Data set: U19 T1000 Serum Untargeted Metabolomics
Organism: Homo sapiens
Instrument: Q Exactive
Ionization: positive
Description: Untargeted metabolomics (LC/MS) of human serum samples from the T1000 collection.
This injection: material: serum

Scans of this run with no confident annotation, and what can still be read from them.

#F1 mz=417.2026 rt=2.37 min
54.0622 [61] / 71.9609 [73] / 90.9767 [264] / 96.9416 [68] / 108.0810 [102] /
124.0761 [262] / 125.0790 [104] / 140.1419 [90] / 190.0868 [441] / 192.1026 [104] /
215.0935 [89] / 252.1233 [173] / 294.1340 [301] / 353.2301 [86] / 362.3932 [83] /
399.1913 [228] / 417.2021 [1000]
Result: Ion formula probably C22H29N2O6+.
Peak formulas, by exact mass: 417.2021: C22H29N2O6+ (precursor); 399.1913: C22H27N2O5+ loss of H2O; 294.1340: C15H20NO5+; 252.1233: C13H18NO4+; 215.0935: C13H13NO2+•; 192.1026: C11H14NO2+; 190.0868: C11H12NO2+; 124.0761: C7H10NO+; 108.0810: C7H10N+

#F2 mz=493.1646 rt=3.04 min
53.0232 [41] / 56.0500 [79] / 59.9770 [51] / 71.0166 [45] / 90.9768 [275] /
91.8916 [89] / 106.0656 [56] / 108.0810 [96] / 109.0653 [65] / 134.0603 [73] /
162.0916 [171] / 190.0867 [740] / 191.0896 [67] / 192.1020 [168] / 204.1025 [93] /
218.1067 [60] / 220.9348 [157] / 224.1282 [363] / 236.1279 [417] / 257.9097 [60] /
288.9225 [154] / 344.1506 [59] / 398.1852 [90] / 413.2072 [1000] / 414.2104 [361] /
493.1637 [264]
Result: Ion formula probably C23H29N2O8S+.
Structure candidates for C23H28N2O8S [M+H]+, most likely first: COC(=O)CC1c2cc(OC)c(OC)cc2CCN1S(=O)(=O)c1ccc(OC)c(NC(C)=O)c1 10%; none of these 90%
Peak formulas, by exact mass: 493.1637: C23H29N2O8S+ (precursor); 413.2072: C23H29N2O5+ loss of SO3; 344.1506: C19H22NO5+; 236.1279: C13H18NO3+; 224.1282: C12H18NO3+; 204.1025: C12H14NO2+; 192.1020: C11H14NO2+; 190.0867: C11H12NO2+; 162.0916: C10H12NO+; 134.0603: C8H8NO+; 109.0653: C7H9O+; 108.0810: C7H10N+; 106.0656: C7H8N+; 56.0500: C3H6N+

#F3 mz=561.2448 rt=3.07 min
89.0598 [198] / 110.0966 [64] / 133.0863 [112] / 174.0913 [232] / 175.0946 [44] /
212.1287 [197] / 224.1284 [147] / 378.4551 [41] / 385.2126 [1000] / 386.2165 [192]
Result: Ion formula probably C28H37N2O10+.
Peak formulas, by exact mass: 385.2126: C22H29N2O4+; 224.1284: C12H18NO3+; 212.1287: C11H18NO3+; 174.0913: C11H12NO+; 133.0863: C6H13O3+; 110.0966: C7H12N+; 89.0598: C4H9O2+

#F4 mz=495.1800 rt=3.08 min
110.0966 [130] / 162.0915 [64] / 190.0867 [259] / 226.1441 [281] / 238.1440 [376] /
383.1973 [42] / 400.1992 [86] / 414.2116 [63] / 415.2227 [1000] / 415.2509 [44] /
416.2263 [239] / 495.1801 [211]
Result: Candidate ion formulas, none certain: C23H31N2O8S+ (score 0.51, explains 71%). If C23H31N2O8S+: fragment formulas: 415.2227 C23H31N2O5+, 383.1973 C22H27N2O4+, 238.1440 C13H20NO3+, 226.1441 C12H20NO3+, 190.0867 C11H12NO2+, 162.0915 C10H12NO+, 110.0966 C7H12N+. Mass differences fit SO3 to 415.2227.

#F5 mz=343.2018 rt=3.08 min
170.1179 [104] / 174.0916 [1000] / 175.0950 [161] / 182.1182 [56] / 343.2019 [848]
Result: Candidate ion formulas, none certain: C20H27N2O3+ (score 0.47, explains 46%). Small ions: 170.1179 C9H16NO2+.

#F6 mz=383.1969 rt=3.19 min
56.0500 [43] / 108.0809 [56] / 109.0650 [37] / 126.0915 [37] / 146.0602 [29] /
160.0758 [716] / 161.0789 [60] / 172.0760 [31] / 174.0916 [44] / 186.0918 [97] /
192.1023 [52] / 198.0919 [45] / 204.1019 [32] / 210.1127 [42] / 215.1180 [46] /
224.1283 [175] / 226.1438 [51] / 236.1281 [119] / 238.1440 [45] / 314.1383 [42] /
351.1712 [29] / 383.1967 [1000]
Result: [M+H]+ of C22H26N2O4; a weak lead is C=CC1CN2CCc3c([nH]c4cccc(O)c34)C2CC1C(=COC)C(=O)OC or something close to it. Class: Corynanthean-type alkaloids.
Structure candidates for C22H26N2O4 [M+H]+, most likely first: C=CC1CN2CCc3c([nH]c4cccc(O)c34)C2CC1C(=COC)C(=O)OC 8%; C=CC1CN2CCc3c([nH]c4cc(O)ccc34)C2CC1C(=COC)C(=O)OC 3%; none of these 89%
Peak formulas, by exact mass: 383.1967: C22H27N2O4+ (precursor); 351.1712: C21H23N2O3+ loss of CH4O; 314.1383: C18H20NO4+ loss of C4H7N; 238.1440: C13H20NO3+; 236.1281: C13H18NO3+; 226.1438: C12H20NO3+; 224.1283: C12H18NO3+; 215.1180: C13H15N2O+; 210.1127: C11H16NO3+; 204.1019: C12H14NO2+; 198.0919: C13H12NO+; 192.1023: C11H14NO2+; 186.0918: C12H12NO+; 174.0916: C11H12NO+; 172.0760: C11H10NO+; 160.0758: C10H10NO+; 146.0602: C9H8NO+; 126.0915: C7H12NO+; 109.0650: C7H9O+; 108.0809: C7H10N+; 56.0500: C3H6N+

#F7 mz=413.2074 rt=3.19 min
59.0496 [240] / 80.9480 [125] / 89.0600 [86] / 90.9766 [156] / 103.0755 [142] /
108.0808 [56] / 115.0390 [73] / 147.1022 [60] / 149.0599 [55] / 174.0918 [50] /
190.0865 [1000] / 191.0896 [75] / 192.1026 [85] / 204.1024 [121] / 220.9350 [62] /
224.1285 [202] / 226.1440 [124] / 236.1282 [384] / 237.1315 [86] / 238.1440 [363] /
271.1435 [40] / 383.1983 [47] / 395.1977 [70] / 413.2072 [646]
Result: [M+H]+ of C23H28N2O5; a weak lead is C=CC1CN2CCC3(O)C(=Nc4cccc(OC)c43)C2CC1C(=COC)C(=O)OC or something close to it.
Structure candidates for C23H28N2O5 [M+H]+, most likely first: C=CC1CN2CCC3(O)C(=Nc4cccc(OC)c43)C2CC1C(=COC)C(=O)OC 25%; C=CC1CN2CCC3(C(=O)Nc4cccc(OC)c43)C2CC1C(=COC)C(=O)OC 4%; none of these 71%
Peak formulas, by exact mass: 413.2072: C23H29N2O5+ (precursor); 395.1977: C23H27N2O4+ loss of H2O; 383.1983: C22H27N2O4+ loss of CH2O; 238.1440: C13H20NO3+; 236.1282: C13H18NO3+; 226.1440: C12H20NO3+; 224.1285: C12H18NO3+; 204.1024: C12H14NO2+; 192.1026: C11H14NO2+; 190.0865: C11H12NO2+; 174.0918: C11H12NO+; 149.0599: C9H9O2+; 147.1022: C7H15O3+; 115.0390: C5H7O3+; 108.0808: C7H10N+; 103.0755: C5H11O2+; 59.0496: C3H7O+

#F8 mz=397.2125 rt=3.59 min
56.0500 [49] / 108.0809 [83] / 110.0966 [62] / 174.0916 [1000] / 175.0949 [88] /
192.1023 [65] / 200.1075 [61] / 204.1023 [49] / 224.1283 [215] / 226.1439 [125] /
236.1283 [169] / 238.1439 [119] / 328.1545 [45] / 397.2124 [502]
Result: Tentatively Paynantheine, C=CC1CN2CCc3c([nH]c4cccc(OC)c34)C2CC1C(=COC)C(=O)OC (C23H28N2O4, [M+H]+). Class: Corynanthean-type alkaloids.
Structure candidates for C23H28N2O4 [M+H]+, most likely first: Paynantheine, C=CC1CN2CCc3c([nH]c4cccc(OC)c34)C2CC1C(=COC)C(=O)OC 53%; none of these 47%
Peak formulas, by exact mass: 397.2124: C23H29N2O4+ (precursor); 328.1545: C19H22NO4+ loss of C4H7N; 238.1439: C13H20NO3+; 236.1283: C13H18NO3+; 226.1439: C12H20NO3+; 224.1283: C12H18NO3+; 204.1023: C12H14NO2+; 200.1075: C13H14NO+; 192.1023: C11H14NO2+; 174.0916: C11H12NO+; 110.0966: C7H12N+; 108.0809: C7H10N+; 56.0500: C3H6N+

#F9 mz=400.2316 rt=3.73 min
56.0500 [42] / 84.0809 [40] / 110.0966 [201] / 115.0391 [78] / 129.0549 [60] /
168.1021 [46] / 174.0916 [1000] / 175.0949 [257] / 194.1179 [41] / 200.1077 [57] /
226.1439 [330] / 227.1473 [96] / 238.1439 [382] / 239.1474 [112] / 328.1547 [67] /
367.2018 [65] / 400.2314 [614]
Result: [M+H]+ of C23H30N2O4, probably Mitragynine, CCC1CN2CCc3c([nH]c4cccc(OC)c34)C2CC1C(=COC)C(=O)OC. What was isolated is the M+1 isotope of that ion.

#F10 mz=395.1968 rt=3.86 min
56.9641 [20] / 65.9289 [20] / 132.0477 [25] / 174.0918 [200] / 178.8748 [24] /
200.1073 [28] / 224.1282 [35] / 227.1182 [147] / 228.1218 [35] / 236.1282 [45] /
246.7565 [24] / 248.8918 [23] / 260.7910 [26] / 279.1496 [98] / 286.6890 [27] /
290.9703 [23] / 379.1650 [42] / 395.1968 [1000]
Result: Ion C23H27N2O4+, likely [M+H]+ of C23H26N2O4; structure open.
Peak formulas, by exact mass: 395.1968: C23H27N2O4+ (precursor); 379.1650: C22H23N2O4+ loss of CH4; 279.1496: C18H19N2O+; 236.1282: C13H18NO3+; 227.1182: C14H15N2O+; 224.1282: C12H18NO3+; 200.1073: C13H14NO+; 174.0918: C11H12NO+

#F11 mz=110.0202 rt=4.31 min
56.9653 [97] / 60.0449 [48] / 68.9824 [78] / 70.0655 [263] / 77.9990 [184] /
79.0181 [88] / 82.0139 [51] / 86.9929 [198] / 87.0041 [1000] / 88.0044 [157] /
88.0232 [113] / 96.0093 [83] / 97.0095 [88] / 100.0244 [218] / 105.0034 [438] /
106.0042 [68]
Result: Likely magnesium adduct ion: MgC2H4N3O+.
